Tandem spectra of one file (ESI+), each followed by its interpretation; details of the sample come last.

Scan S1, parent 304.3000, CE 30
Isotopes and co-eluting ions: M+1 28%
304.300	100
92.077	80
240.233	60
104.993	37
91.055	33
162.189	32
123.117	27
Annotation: Best ion formula, uncertain: C21H38N+. This scan alone may not settle the call. Much of the strong signal is not assigned to this ion. tR 492 s.

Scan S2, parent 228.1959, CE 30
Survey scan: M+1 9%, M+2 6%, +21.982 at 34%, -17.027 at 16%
58.066	100	C3H8N+
81.071	39	C6H9+
83.086	38	C6H11+
62.983	36
95.086	36	C7H11+
109.101	28	C8H13+
192.983	26
57.071	26	C4H9+
175.148	26	C13H19+
67.055	25	C5H7+
102.128	23	C6H16N+
147.118	19	C11H15+
82.933	17
54.905	15
Annotation: Best ion formula, uncertain: C13H26NO2+. (p = 0.88). tR 488 s.

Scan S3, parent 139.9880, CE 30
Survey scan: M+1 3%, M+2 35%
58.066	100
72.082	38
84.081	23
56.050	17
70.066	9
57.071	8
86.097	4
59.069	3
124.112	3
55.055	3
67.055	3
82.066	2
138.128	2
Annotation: Unknown. tR 488 s.

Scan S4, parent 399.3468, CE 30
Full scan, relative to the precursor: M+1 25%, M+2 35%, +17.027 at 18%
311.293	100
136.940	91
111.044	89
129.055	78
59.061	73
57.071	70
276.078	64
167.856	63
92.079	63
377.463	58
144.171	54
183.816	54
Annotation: Best ion formula, uncertain: C24H47O4+. Much of the strong signal is not assigned to this ion. tR 492 s.

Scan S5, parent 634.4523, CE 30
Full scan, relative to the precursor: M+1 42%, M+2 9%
89.060	100	C4H9O2+
133.086	68	C6H13O3+
71.086	35	C5H11+
247.206	31	C17H27O+
252.257	31
85.102	27	C6H13+
485.697	27
59.061	22
Annotation: [M+NH4]+ of C33H60O10; probably Nonoxynol-9, CCCCCCCCCc1ccc(OCCOCCOCCOCCOCCOCCOCCOCCOCCO)cc1 or a near isomer. (p = 0.76). tR 490 s.
Chance of each structure for C33H60O10 [M+NH4]+: Nonoxynol-9, CCCCCCCCCc1ccc(OCCOCCOCCOCCOCCOCCOCCOCCOCCO)cc1: 0.35; other: 0.65

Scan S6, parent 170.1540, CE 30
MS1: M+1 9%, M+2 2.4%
170.154	100	C10H20NO+ precursor
86.097	64	C5H12N+
141.127	64	C9H17O+
72.082	61	C4H10N+
71.086	61	C5H11+
123.117	60	C9H15+
100.113	56	C6H14N+
111.092	46
83.086	25	C6H11+
110.097	23	C7H12N+
84.081	20	C5H10N+
70.066	15	C4H8N+
89.072	12
72.045	10	C3H6NO+
57.071	9	C4H9+
167.154	9
55.055	9	C4H7+
98.097	8	C6H12N+
99.092	8
142.131	7
112.113	6	C7H14N+
132.138	5	C7H18NO+
124.120	5
127.123	4
56.050	4	C3H6N+
58.066	4	C3H8N+
87.100	4
71.050	3	C4H7O+
Annotation: Ion C10H20NO+, likely [M+H]+ of C10H19NO; structure open. (p = 0.84). tR 488 s.

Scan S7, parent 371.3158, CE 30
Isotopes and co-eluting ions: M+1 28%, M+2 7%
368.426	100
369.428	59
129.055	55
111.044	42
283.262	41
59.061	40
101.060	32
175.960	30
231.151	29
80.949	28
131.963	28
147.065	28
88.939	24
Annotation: Ion formula C22H43O4+; adduct and structure open. This scan alone may not settle the call. Much of the strong signal is not assigned to this ion. tR 488 s.

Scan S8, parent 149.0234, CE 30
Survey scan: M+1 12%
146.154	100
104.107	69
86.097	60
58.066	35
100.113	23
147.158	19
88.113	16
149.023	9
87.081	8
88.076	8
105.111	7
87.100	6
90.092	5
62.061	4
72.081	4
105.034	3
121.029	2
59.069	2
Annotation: No confident match or formula. tR 490 s.

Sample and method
Organism or sample type: Homo sapiens
MS platform: Thermo Q Exactive Orbitrap
Strain: THP1
Material: cultured cells
Genotype: IFITM3 overexpression
Sample: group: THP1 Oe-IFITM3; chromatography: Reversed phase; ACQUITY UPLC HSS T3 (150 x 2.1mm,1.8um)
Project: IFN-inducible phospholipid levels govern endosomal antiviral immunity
